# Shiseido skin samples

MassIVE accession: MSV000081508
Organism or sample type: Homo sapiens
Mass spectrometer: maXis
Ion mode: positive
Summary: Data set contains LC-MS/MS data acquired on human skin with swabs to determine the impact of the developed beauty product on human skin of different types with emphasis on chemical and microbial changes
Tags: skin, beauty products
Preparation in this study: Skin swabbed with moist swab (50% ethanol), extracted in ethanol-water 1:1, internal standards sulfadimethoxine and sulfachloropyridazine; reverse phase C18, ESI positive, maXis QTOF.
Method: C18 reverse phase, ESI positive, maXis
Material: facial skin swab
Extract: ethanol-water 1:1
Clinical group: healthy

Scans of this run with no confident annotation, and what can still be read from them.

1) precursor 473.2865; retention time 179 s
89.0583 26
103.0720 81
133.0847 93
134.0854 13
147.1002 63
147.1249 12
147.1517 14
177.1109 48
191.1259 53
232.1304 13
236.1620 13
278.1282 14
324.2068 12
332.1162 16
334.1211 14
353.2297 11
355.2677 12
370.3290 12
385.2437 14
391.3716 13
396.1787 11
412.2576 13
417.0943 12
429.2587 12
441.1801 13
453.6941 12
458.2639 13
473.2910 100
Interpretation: Fragments with one fitting formula: 147.1249 C5H15N4O+, 89.0583 C4H9O2+. Possible markers: 89.0583 (polyethylene glycol unit). No confident formula. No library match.

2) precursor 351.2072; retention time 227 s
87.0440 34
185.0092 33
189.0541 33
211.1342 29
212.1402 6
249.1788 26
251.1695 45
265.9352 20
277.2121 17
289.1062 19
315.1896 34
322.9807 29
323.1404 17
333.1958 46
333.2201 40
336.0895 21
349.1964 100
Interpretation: Precursor loses H2O to 333.1958. Fragments with one fitting formula: 87.0440 C4H7O2+. No confident formula. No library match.

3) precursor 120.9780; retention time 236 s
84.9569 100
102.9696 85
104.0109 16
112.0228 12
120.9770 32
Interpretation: Likely inorganic or metal-containing ion. A better scan would help confirm this.
